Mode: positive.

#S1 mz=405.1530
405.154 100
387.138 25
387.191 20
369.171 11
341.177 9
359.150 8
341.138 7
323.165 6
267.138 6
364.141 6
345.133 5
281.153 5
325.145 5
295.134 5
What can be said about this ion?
Tentative composition C21H25O8+. This scan alone may not settle the call. RT 5.1 min.

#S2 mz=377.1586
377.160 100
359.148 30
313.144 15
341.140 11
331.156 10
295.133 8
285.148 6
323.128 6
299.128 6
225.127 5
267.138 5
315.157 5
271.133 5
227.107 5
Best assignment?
Neutral losses: H2O to 359.148, 3 H2O to 323.128, CH2O2 + H2O to 313.144. Main product ions: 359.148 C20H23O6+, 313.144 C19H21O4+, 295.133 C19H19O3+. Tentative composition C20H25O7+. RT 5.1 min.
Candidates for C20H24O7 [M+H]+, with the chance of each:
- Ailanthone, C=C1C(O)C2(O)OCC34C(CC5C(C)=CC(=O)C(O)C5(C)C23)OC(=O)CC14 34%
- Shinjudilactone, CC1=CC(=O)C(O)C2(C)C1CC1OC(=O)CC3C(C)C4(O)C(=O)OCC13C42 9%
- not listed 57%

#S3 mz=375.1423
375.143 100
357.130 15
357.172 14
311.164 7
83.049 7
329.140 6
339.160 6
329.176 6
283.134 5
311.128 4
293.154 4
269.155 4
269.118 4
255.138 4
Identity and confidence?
Likely formula C20H22O7 ([M+H]+, ion C20H23O7+). This scan alone may not settle the call. RT 5.1 min.

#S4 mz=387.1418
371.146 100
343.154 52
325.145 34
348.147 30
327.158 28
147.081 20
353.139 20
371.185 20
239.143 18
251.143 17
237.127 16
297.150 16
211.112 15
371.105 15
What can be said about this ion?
Peaks explained: 239.143 C17H19O+, 147.081 C10H11O+. Tentative composition C19H24NaO7+. RT 5.2 min.

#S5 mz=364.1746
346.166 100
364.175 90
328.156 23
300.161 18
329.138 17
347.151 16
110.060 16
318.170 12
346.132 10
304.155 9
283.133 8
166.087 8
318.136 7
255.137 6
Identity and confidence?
Neutral losses: H2O + NH3 to 329.138, CH2O2 to 318.170. Low-mass fragments fit 110.060 C6H8NO+. No formula scored well. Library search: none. RT 5.2 min.

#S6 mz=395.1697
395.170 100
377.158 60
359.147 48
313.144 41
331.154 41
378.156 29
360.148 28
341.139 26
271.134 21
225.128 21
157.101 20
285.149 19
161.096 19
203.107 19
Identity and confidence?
Neutral losses: 3 H2O to 341.139, CH2O2 + H2O to 331.154. Fragment formulas: 341.139 C20H21O5+, 331.154 C19H23O5+, 313.144 C19H21O4+. Likely formula C20H26O8 ([M+H]+, ion C20H27O8+). RT 5.2 min.
Candidates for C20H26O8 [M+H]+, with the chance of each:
- Glaucarubolone, CC1=CC(=O)C(O)C2(C)C1CC1OC(=O)C(O)C3C(C)C(O)C4(O)OCC13C42 7%
- CC1=CC(=O)CC2(C)C1CC1OC(=O)C(O)C3(O)C4(C)OCC13C2C(O)C4O 6%
- not listed 87%

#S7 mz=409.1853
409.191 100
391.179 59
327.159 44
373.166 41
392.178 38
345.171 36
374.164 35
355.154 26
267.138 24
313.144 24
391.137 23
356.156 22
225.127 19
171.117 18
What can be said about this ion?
Neutral losses: 3 H2O to 355.154. Low-mass fragments fit 171.117 C13H15+. No formula scored well. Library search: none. RT 5.3 min.

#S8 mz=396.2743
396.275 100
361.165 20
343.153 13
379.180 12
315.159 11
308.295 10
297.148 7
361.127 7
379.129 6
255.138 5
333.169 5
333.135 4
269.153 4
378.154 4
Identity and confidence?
Tentative composition C22H38NO5+. Another ion of the same compound would help confirm this. RT 5.3 min.

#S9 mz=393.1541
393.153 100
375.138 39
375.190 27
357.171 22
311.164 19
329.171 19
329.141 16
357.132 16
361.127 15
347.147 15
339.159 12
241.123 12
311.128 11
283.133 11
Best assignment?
Neutral losses: CH4O to 361.127. Main product ions: 361.127 C19H21O7+, 311.128 C19H19O4+, 241.123 C16H17O2+. Tentative composition C20H25O8+. RT 5.3 min.
Candidates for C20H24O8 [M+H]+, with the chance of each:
- CC1=CC(=O)C(O)C2(C)C3C4(O)OCC35C(=CC(=O)OC5CC12O)C(C)C4O 18%
- CC1=CC(=O)C(O)C2(C)C1CC1OC(=O)C(C)C(CC(=O)O)C13COC(=O)C23 5%
- not listed 77%

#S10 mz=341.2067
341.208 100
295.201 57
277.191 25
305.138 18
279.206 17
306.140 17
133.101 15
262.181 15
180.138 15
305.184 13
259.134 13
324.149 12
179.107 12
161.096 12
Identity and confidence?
Neutral losses: CH2O2 to 295.201, CH2O2 + H2O to 277.191. Tentative composition C17H29N2O5+. This scan alone may not settle the call. RT 5.4 min.

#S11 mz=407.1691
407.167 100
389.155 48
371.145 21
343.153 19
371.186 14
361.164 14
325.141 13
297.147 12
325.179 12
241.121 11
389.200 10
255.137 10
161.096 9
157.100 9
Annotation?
Neutral losses: CH2O2 to 361.164, CH2O2 + H2O to 343.153. No formula scored well. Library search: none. RT 5.4 min.

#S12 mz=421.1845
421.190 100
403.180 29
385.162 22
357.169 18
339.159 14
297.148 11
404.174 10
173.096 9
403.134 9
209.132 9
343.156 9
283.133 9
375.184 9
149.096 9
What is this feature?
Neutral losses: 2 H2O to 385.162, CH2O2 + H2O to 357.169. Low-mass fragments fit 149.096 C10H13O+. No formula scored well. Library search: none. RT 5.4 min.

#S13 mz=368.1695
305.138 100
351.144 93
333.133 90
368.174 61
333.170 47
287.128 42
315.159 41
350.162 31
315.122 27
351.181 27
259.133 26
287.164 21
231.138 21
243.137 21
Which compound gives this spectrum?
Neutral losses: NH3 to 351.144, H2O + NH3 to 333.133. Candidate ion formulas, none certain: C18H26NO7+, score 0.77. If C18H26NO7+: main product ions: 351.144 C18H23O7+, 333.133 C18H21O6+, 305.138 C17H21O5+, 287.128 C17H19O4+. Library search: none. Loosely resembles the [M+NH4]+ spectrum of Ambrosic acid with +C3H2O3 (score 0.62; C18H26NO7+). RT 5.5 min.

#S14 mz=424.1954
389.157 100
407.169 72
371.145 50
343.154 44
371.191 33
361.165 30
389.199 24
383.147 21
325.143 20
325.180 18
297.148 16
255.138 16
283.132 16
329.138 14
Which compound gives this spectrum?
Neutral losses: NH3 to 407.169, H2O + NH3 to 389.157. Fragment formulas: 407.169 C21H27O8+, 361.165 C20H25O6+, 343.154 C20H23O5+, 325.143 C20H21O4+. Likely formula C21H26O8 ([M+NH4]+, ion C21H30NO8+). RT 5.5 min.

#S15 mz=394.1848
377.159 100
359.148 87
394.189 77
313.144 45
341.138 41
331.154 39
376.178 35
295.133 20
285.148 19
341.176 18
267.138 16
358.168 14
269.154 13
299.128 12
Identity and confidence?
Neutral losses: NH3 to 377.159, H2O + NH3 to 359.148. Candidate ion formulas, none certain: C20H28NO7+, score 0.71. If C20H28NO7+: assigned ions: 377.159 C20H25O7+, 359.148 C20H23O6+, 341.138 C20H21O5+, 313.144 C19H21O4+. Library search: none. RT 5.6 min.

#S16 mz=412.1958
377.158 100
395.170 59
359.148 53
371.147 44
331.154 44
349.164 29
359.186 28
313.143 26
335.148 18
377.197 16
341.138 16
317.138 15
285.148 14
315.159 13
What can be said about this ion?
Neutral losses: NH3 to 395.170, H2O + NH3 to 377.158. Main product ions: 395.170 C20H27O8+, 359.148 C20H23O6+, 349.164 C19H25O6+, 331.154 C19H23O5+. Likely formula C20H26O8 ([M+NH4]+, ion C20H30NO8+). RT 5.6 min.

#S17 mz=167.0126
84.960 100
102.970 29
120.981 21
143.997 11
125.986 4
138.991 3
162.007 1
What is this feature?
Likely inorganic or metal-containing ion. RT 5.6 min.

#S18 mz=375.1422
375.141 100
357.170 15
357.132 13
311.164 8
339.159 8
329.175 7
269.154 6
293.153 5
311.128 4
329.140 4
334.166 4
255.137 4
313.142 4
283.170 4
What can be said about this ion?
Neutral losses: H2O to 357.132. Tentative composition C18H24NaO7+. Another ion of the same compound would help confirm this. RT 5.6 min.

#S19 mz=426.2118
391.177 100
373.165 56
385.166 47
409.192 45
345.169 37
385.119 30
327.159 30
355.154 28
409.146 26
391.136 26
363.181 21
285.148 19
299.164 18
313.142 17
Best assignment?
Assigned ions: 373.165 C21H25O6+, 363.181 C20H27O6+, 355.154 C21H23O5+, 345.169 C20H25O5+, 327.159 C20H23O4+, 285.148 C18H21O3+. Likely formula C21H28O8 ([M+NH4]+, ion C21H32NO8+). RT 5.6 min.

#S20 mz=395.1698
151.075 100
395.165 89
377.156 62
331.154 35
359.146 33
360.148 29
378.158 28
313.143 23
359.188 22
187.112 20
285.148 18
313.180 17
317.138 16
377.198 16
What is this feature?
Neutral losses: CH2O2 + H2O to 331.154. No formula scored well. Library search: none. RT 5.7 min.

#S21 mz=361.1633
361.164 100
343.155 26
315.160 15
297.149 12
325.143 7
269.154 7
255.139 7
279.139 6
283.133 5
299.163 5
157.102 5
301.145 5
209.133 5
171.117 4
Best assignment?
Neutral losses: 2 H2O to 325.143, CH2O2 + H2O to 297.149. Main product ions: 343.155 C20H23O5+, 315.160 C19H23O4+, 297.149 C19H21O3+. Likely formula C20H24O6 ([M+H]+, ion C20H25O6+). RT 5.7 min.

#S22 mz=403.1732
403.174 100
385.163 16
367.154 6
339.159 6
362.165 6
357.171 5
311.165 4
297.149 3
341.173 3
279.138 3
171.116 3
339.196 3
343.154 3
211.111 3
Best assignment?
Neutral losses: H2O to 385.163. Fragment formulas: 385.163 C20H26NaO6+, 311.165 C20H23O3+. Tentative composition C20H28NaO7+. RT 5.7 min.

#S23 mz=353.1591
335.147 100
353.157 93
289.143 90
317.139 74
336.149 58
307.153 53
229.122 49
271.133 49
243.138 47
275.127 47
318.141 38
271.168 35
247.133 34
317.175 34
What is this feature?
Neutral losses: 2 H2O to 317.139, CH2O2 to 307.153, CH2O2 + H2O to 289.143. No formula scored well. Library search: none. RT 5.7 min.

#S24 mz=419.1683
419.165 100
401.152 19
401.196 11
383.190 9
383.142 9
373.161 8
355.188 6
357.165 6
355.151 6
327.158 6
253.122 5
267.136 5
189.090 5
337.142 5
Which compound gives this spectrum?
Neutral losses: CH2O2 + H2O to 355.151. No formula scored well. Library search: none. RT 5.7 min.

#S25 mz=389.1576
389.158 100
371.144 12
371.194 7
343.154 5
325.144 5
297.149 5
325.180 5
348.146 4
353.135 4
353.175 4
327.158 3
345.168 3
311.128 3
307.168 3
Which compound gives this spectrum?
Neutral losses: 2 H2O to 353.135, CO2 to 345.168. Fragments: 345.168 C18H26NaO5+, 297.149 C19H21O3+. Tentative composition C19H26NaO7+. RT 5.7 min.

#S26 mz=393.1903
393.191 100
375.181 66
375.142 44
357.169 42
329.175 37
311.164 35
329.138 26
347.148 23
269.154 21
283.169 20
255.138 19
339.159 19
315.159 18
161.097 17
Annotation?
Neutral losses: H2O to 375.181, 2 H2O to 357.169, C2H6O to 347.148, CH2O2 + H2O to 329.175. Peaks explained: 375.181 C21H27O6+, 357.169 C21H25O5+, 329.175 C20H25O4+, 311.164 C20H23O3+. Likely formula C21H28O7 ([M+H]+, ion C21H29O7+). RT 5.8 min.

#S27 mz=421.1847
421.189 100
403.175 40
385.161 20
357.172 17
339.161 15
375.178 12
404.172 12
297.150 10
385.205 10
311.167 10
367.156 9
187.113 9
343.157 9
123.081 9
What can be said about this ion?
Neutral losses: H2O to 403.175, CH2O2 to 375.178. Low-mass fragments fit 123.081 C8H11O+. No formula scored well. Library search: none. RT 5.8 min.

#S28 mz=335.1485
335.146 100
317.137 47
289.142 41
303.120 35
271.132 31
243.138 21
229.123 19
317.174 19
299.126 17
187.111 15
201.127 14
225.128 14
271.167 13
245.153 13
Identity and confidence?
Neutral losses: H2O to 317.137, 2 H2O to 299.126, CH2O2 to 289.142, CH2O2 + H2O to 271.132. No formula scored well. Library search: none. RT 5.9 min.

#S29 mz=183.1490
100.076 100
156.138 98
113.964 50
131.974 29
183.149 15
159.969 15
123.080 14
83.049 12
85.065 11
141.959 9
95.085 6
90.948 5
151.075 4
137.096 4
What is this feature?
Neutral losses: HCN to 156.138. Fragments: 156.138 C9H18NO+, 123.080 C8H11O+, 100.076 C5H10NO+. Likely formula C10H18N2O ([M+H]+, ion C10H19N2O+). RT 5.9 min.

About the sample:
Source given for the study: environmental samples
Acquired on: Q Exactive
Material: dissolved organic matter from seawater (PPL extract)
Extract: solid phase extraction (PPL), methanol
Method: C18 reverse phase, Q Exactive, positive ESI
Data set: Lab ETNP 2017 and 2018
Accession: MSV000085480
